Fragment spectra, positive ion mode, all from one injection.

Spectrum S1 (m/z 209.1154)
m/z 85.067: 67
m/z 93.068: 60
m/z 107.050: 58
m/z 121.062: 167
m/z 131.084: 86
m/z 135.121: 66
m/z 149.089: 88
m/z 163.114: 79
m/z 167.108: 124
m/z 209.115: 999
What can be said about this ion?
Ion formula C12H17O3+; adduct and structure open. A better scan would help confirm this. Retention time: 2.6 min.

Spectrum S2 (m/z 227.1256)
m/z 85.065: 471 [C5H9O+ (C7H10O3 lost)]
m/z 131.084: 146 [C10H11+ (C2H8O4 lost)]
m/z 149.094: 167 [C10H13O+ (C2H6O3 lost)]
m/z 163.110: 135
m/z 167.105: 260
m/z 176.019: 101
m/z 191.106: 422 [C12H15O2+ (2 H2O lost)]
m/z 209.115: 980 [C12H17O3+ (H2O lost)]
m/z 210.119: 110
m/z 227.127: 999 [C12H19O4+ precursor]
Annotation?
Tentatively 12-hydroxyjasmonic acid, O=C(O)CC1CCC(=O)C1CC=CCCO or a related isomer (C12H18O4, [M+H]+). A better scan would help confirm this. Retention time: 2.6 min.
Structure candidates for C12H18O4 [M+H]+, most likely first: 12-hydroxyjasmonic acid, O=C(O)CC1CCC(=O)C1CC=CCCO: 42% | 4'-hydroxyjasmonic acid, CC(O)C=CCC1C(=O)CCC1CC(=O)O: 3% | not listed: 55%

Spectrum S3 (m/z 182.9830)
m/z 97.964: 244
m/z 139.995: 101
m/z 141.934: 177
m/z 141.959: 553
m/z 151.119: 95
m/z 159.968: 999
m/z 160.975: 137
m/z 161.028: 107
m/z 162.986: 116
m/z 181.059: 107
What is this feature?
Likely inorganic or metal-containing ion. A better scan would help confirm this. Retention time: 2.7 min.

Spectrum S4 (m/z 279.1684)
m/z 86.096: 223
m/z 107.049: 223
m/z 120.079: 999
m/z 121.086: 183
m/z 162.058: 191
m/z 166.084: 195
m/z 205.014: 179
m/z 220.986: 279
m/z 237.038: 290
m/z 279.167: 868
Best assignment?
Ion formula C15H23N2O3+; adduct and structure open. A better scan would help confirm this. Retention time: 2.7 min.

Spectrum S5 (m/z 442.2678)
m/z 120.079: 47 [C8H10N+]
m/z 129.101: 81 [C6H13N2O+]
m/z 205.130: 91
m/z 206.116: 336 [C12H16NO2+]
m/z 207.121: 72
m/z 276.202: 63
m/z 277.190: 123 [C16H25N2O2+ (C9H11NO2 lost)]
m/z 425.242: 73 [C25H33N2O4+ (NH3 lost)]
m/z 440.250: 107
m/z 442.270: 999 [C25H36N3O4+ precursor]
Which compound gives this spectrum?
Ion C25H36N3O4+, likely [M+H]+ of C25H35N3O4; structure open. A better scan would help confirm this. Retention time: 2.7 min.
Structure candidates for C25H35N3O4 [M+H]+, most likely first: NCCCCN(CCCNC(=O)CCc1ccc(O)cc1)C(=O)CCc1ccc(O)cc1 (in silico): 9% | O=C(CCc1ccc(O)cc1)NCCCCNCCCNC(=O)CCc1ccc(O)cc1 (in silico): 4% | not listed: 87%

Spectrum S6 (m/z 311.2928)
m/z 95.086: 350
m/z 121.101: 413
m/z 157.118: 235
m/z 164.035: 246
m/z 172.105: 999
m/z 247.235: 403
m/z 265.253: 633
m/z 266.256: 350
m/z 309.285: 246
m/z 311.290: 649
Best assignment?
Precursor loses C2H6O to 265.253. No confident formula. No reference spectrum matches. Retention time: 2.7 min.

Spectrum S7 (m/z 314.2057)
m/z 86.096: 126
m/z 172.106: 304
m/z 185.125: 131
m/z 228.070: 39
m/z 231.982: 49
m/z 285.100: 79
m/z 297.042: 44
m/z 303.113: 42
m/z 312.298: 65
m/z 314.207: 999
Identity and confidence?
Low-mass fragments fit 86.096 C5H12N+. Commonly read as 86.096 (leucine or isoleucine immonium), though other structures fit. No confident formula. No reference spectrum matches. Retention time: 2.8 min.

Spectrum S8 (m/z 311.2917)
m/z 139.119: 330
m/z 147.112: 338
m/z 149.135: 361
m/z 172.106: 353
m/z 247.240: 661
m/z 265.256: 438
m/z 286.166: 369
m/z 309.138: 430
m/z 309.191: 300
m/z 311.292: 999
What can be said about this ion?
Ion formula probably C20H39O2+. A better scan would help confirm this. Some main peaks are unassigned, so the spectrum may be mixed. Retention time: 2.8 min.

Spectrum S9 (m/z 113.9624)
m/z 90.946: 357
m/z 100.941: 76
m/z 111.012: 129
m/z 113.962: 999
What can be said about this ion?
Likely inorganic or metal-containing ion. Retention time: 2.9 min.

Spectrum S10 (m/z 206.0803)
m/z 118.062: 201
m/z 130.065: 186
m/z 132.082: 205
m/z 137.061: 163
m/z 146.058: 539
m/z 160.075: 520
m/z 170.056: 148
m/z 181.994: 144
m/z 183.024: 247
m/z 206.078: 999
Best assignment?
Precursor loses CH2O2 to 160.075, C2H4O2 to 146.058. No confident formula. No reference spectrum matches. Retention time: 2.9 min.

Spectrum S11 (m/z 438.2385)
m/z 147.042: 312 [C4H7N2O4+]
m/z 148.049: 130 [C7H6N3O+]
m/z 154.111: 139
m/z 199.176: 147
m/z 204.098: 454 [C7H14N3O4+]
m/z 219.118: 133 [C17H15+]
m/z 291.063: 386
m/z 292.203: 277
m/z 436.724: 118
m/z 438.236: 999 [C25H32N3O4+ precursor]
What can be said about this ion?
Tentatively Dicoumaroyl Spermidine, O=C(C=Cc1ccc(O)cc1)NCCCCNCCCNC(=O)C=Cc1ccc(O)cc1 or a related isomer (C25H31N3O4, [M+H]+). Retention time: 3.0 min.
Structure candidates for C25H31N3O4 [M+H]+, most likely first: Dicoumaroyl Spermidine, O=C(C=Cc1ccc(O)cc1)NCCCCNCCCNC(=O)C=Cc1ccc(O)cc1: 22% | NCCCNCCCCN(C(=O)C=Cc1ccc(O)cc1)C(=O)C=Cc1ccc(O)cc1: 4% | not listed: 74%

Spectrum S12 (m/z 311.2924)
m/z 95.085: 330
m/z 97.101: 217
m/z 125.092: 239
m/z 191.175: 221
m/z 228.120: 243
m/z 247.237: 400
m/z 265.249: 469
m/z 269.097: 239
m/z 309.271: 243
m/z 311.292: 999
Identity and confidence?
Ion formula probably C20H39O2+. A better scan would help confirm this. Some main peaks are unassigned, so the spectrum may be mixed. Retention time: 3.0 min.

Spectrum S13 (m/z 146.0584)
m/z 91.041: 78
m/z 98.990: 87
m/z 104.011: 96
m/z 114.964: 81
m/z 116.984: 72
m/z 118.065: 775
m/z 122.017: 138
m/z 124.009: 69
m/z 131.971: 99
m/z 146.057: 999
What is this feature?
Precursor loses C3H6 to 104.011. Ranked ion formulas (unconfirmed): C9H8NO+ (31% of fragment height). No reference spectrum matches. Retention time: 3.0 min.

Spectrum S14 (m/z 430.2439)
m/z 129.099: 41
m/z 159.064: 71 [C7H11O4+ (piece *CCOC(=O)CCC(=O)OC)]
m/z 216.122: 542 [C10H18NO4+]
m/z 217.123: 50
m/z 218.120: 65 [C13H16NO2+]
m/z 219.138: 45 [C14H19O2+]
m/z 379.144: 41
m/z 411.112: 41
m/z 428.163: 40
m/z 430.241: 999 [C21H36NO8+ precursor]
Annotation?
Likely COC(=O)CCC(=O)OCCN1C(C)(C)CC(OC(=O)CCC(=O)OC)CC1(C)C (C21H35NO8, [M+H]+). A better scan would help confirm this. Retention time: 3.1 min.
Structure candidates for C21H35NO8 [M+H]+, most likely first: COC(=O)CCC(=O)OCCN1C(C)(C)CC(OC(=O)CCC(=O)OC)CC1(C)C: 72% | not listed: 28%

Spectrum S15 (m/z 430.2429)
m/z 86.096: 30 [C5H12N+]
m/z 123.115: 94
m/z 159.062: 61
m/z 159.088: 26
m/z 216.122: 310 [C10H18NO4+]
m/z 217.125: 27
m/z 242.135: 37
m/z 298.121: 25
m/z 428.203: 32
m/z 430.241: 999 [C21H36NO8+ precursor]
Identity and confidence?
Tentatively COC(=O)CCC(=O)OCCN1C(C)(C)CC(OC(=O)CCC(=O)OC)CC1(C)C (C21H35NO8, [M+H]+). A better scan would help confirm this. Retention time: 3.1 min.
Structure candidates for C21H35NO8 [M+H]+, most likely first: COC(=O)CCC(=O)OCCN1C(C)(C)CC(OC(=O)CCC(=O)OC)CC1(C)C: 62% | not listed: 38%

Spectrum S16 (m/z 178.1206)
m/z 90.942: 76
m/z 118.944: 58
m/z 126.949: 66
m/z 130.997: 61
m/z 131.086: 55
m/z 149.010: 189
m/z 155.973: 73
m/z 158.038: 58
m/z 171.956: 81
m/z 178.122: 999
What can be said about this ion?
Ion formula probably C11H16NO+. A better scan would help confirm this. Retention time: 3.1 min.

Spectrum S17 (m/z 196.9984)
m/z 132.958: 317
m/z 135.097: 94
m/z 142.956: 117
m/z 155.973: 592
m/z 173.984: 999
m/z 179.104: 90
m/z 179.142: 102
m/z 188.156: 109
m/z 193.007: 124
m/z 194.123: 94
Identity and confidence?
Likely inorganic or metal-containing ion. Retention time: 3.2 min.

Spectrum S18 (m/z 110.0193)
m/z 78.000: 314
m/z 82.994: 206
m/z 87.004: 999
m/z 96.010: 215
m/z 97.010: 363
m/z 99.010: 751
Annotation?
Probably not a sample metabolite as such: magnesium adduct ion, MgC2H7O2Na+. Retention time: 3.3 min.

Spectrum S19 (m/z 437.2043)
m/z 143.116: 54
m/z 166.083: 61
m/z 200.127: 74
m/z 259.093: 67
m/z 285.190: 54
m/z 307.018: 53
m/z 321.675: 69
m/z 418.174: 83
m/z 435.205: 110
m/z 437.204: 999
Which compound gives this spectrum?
Ion formula probably C23H30N2NaO5+. Another ion of the same compound would help confirm this. Retention time: 3.3 min.

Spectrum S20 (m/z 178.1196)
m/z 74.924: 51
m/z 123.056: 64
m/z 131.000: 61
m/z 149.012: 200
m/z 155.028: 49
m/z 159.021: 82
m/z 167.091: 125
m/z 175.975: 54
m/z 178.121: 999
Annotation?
Ion formula probably C9H17NNaO+. Possibly formed in the source. Retention time: 3.4 min.

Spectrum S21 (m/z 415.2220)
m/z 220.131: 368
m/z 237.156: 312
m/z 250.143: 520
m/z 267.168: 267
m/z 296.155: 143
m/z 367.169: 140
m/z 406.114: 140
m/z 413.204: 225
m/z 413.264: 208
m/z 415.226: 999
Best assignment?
Ion formula probably C23H31N2O5+. A better scan would help confirm this. Retention time: 3.4 min.

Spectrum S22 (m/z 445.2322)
m/z 122.036: 52
m/z 137.059: 353 [C8H9O2+]
m/z 138.060: 52
m/z 179.068: 56 [C5H11N2O5+]
m/z 250.142: 439 [C14H20NO3+ (C10H13NO3 lost)]
m/z 251.146: 55
m/z 267.167: 437
m/z 268.171: 72
m/z 443.167: 76
m/z 445.234: 999 [C24H33N2O6+ precursor]
What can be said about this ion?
Tentatively JBIR-94, COc1cc(CCC(=O)NCCCCNC(=O)CCc2ccc(O)c(OC)c2)ccc1O (C24H32N2O6, [M+H]+). Retention time: 3.4 min.
Structure candidates for C24H32N2O6 [M+H]+, most likely first: JBIR-94, COc1cc(CCC(=O)NCCCCNC(=O)CCc2ccc(O)c(OC)c2)ccc1O: 63% | not listed: 37%

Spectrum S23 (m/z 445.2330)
m/z 137.059: 438 [C8H9O2+]
m/z 138.063: 64
m/z 229.127: 59
m/z 250.143: 540 [C14H20NO3+ (C10H13NO3 lost)]
m/z 251.140: 139 [C13H19N2O3+ (C11H14O3 lost)]
m/z 267.137: 65 [C18H19O2+ (C6H14N2O4 lost)]
m/z 267.169: 421 [C14H23N2O3+ (C10H10O3 lost)]
m/z 316.160: 80
m/z 443.252: 83
m/z 445.229: 999 [C24H33N2O6+ precursor]
Annotation?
Ion C24H33N2O6+, likely [M+H]+ of C24H32N2O6; structure open. Retention time: 3.5 min.
Structure candidates for C24H32N2O6 [M+H]+, most likely first: JBIR-94, COc1cc(CCC(=O)NCCCCNC(=O)CCc2ccc(O)c(OC)c2)ccc1O: 38% | not listed: 62%

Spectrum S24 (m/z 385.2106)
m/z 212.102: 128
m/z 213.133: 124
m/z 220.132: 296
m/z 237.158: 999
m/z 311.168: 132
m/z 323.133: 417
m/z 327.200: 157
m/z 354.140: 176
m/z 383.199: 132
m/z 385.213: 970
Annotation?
Ion formula probably C22H29N2O4+. A better scan would help confirm this. Retention time: 3.5 min.

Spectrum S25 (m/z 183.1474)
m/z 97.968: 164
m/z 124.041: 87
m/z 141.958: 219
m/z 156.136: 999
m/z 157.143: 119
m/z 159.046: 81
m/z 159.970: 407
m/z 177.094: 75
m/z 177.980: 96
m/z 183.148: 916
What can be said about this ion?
Ion formula C10H19N2O+; adduct and structure open. A better scan would help confirm this. Some main peaks are unassigned, so the spectrum may be mixed. Retention time: 3.5 min.

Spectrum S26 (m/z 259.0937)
m/z 107.048: 197 [C7H7O+ (C8H8O3 lost)]
m/z 137.094: 35
m/z 139.037: 769 [C7H7O3+ (C8H8O lost)]
m/z 140.034: 47
m/z 149.010: 47
m/z 153.052: 136
m/z 195.016: 67
m/z 222.054: 35
m/z 223.149: 39
m/z 259.094: 999 [C15H15O4+ precursor]
Identity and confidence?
Ion formula probably C15H15O4+. A better scan would help confirm this. Retention time: 3.5 min.
Structure candidates for C15H14O4 [M+H]+, most likely first: O=C1CCC2=C(C1)OCC(c1ccc(O)cc1)C2=O: 10% | Epidistenin, Oc1cc(O)c2c(c1)OC(c1ccccc1)C(O)C2: 4% | not listed: 86%

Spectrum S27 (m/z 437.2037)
m/z 104.056: 69
m/z 110.059: 75 [C6H8NO+]
m/z 147.080: 67 [C10H11O+]
m/z 166.083: 67 [C7H13NNaO2+]
m/z 237.143: 73 [C9H21N2O5+]
m/z 309.192: 77 [C18H26N2NaO+ (C5H4O4 lost)]
m/z 337.202: 79
m/z 392.988: 69
m/z 419.119: 94
m/z 437.201: 999 [C23H30N2NaO5+ precursor]
What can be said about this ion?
Ion C23H30N2NaO5+, likely [M+Na]+ of C23H30N2O5; structure open. Another ion of the same compound would help confirm this. Retention time: 3.5 min.

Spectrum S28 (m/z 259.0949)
m/z 107.051: 101 [C7H7O+ (C8H8O3 lost)]
m/z 121.059: 35
m/z 131.004: 37
m/z 137.060: 42 [C8H9O2+ (C7H6O2 lost)]
m/z 139.014: 46
m/z 139.038: 724 [C7H7O3+ (C8H8O lost)]
m/z 140.041: 98
m/z 153.054: 58 [C8H9O3+ (C7H6O lost)]
m/z 223.047: 48
m/z 259.095: 999 [C15H15O4+ precursor]
What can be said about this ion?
Ion C15H15O4+, likely [M+H]+ of C15H14O4; structure open. A better scan would help confirm this. Retention time: 3.6 min.
Structure candidates for C15H14O4 [M+H]+, most likely first: O=C1CCC2=C(C1)OCC(c1ccc(O)cc1)C2=O: 11% | Epidistenin, Oc1cc(O)c2c(c1)OC(c1ccccc1)C(O)C2: 4% | not listed: 85%

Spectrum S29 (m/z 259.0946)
m/z 139.038: 341 [C7H7O3+ (C8H8O lost)]
m/z 166.978: 105
m/z 205.013: 61
m/z 212.057: 57
m/z 212.082: 999
m/z 212.789: 68
m/z 221.087: 74
m/z 229.103: 65
m/z 239.973: 78
m/z 259.098: 453 [C15H15O4+ precursor]
Which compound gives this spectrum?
Ion C15H15O4+, likely [M+H]+ of C15H14O4; structure open. A better scan would help confirm this. Retention time: 3.6 min.
Structure candidates for C15H14O4 [M+H]+, most likely first: O=C1CCC2=C(C1)OCC(c1ccc(O)cc1)C2=O: 11% | Epidistenin, Oc1cc(O)c2c(c1)OC(c1ccccc1)C(O)C2: 4% | not listed: 85%

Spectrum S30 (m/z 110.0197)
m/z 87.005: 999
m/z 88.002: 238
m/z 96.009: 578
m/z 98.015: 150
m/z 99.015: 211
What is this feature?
Probably not a sample metabolite as such: magnesium adduct ion, MgC2H7O2Na+. Retention time: 3.7 min.

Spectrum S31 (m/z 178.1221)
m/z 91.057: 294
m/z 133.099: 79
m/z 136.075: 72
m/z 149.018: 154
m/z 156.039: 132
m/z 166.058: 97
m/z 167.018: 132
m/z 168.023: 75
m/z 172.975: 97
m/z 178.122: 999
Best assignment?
Ion formula probably C11H16NO+. A better scan would help confirm this. Retention time: 3.7 min.

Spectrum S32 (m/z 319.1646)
m/z 148.075: 333 [C9H10NO+ (C8H13NO3 lost)]
m/z 149.079: 126
m/z 166.085: 575 [C9H12NO2+ (C8H11NO2 lost)]
m/z 176.064: 170
m/z 194.080: 999 [C10H12NO3+ (C7H11NO lost)]
m/z 229.129: 113
m/z 273.162: 183 [C16H21N2O2+ (CH2O2 lost)]
m/z 301.152: 503 [C17H21N2O3+ (H2O lost)]
m/z 302.149: 200
m/z 319.163: 338 [C17H23N2O4+ precursor]
What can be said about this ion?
Ion formula probably C17H23N2O4+. Retention time: 3.7 min.
Structure candidates for C17H22N2O4 [M+H]+, most likely first: CCc1c(Cc2[nH]c(C(=O)O)c(C)c2CC)[nH]c(C(=O)O)c1C: 14% | not listed: 86%

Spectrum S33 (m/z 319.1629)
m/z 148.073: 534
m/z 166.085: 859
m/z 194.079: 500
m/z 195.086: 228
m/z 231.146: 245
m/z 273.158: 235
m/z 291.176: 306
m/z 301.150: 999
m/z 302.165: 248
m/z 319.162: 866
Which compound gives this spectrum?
Ion formula C17H23N2O4+; adduct and structure open. A better scan would help confirm this. Retention time: 3.8 min.

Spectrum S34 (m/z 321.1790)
m/z 108.080: 526 [C7H10N+]
m/z 126.090: 277 [C7H12NO+ (C10H13NO3 lost)]
m/z 136.075: 452 [C8H10NO+ (C9H15NO3 lost)]
m/z 150.092: 557 [C9H12NO+ (C8H13NO3 lost)]
m/z 168.100: 378 [C9H14NO2+ (C8H11NO2 lost)]
m/z 178.086: 543 [C10H12NO2+ (C7H13NO2 lost)]
m/z 268.089: 226
m/z 293.182: 240
m/z 303.167: 763 [C17H23N2O3+ (H2O lost)]
m/z 321.182: 999 [C17H25N2O4+ precursor]
Annotation?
Ion C17H25N2O4+, likely [M+H]+ of C17H24N2O4; structure open. A better scan would help confirm this. Retention time: 3.8 min.

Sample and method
Species: Mus musculus
Acquired on: maXis
Sample: genotype: wild type; extract: ethanol-water (9:1); method: reverse phase C18, ESI positive, maXis Impact HD; antibiotics: none; time: 11 months; treatment: normal chow diet; material: feces; health: NASH,lean, adenomas; strain: C57Bl/6
Study: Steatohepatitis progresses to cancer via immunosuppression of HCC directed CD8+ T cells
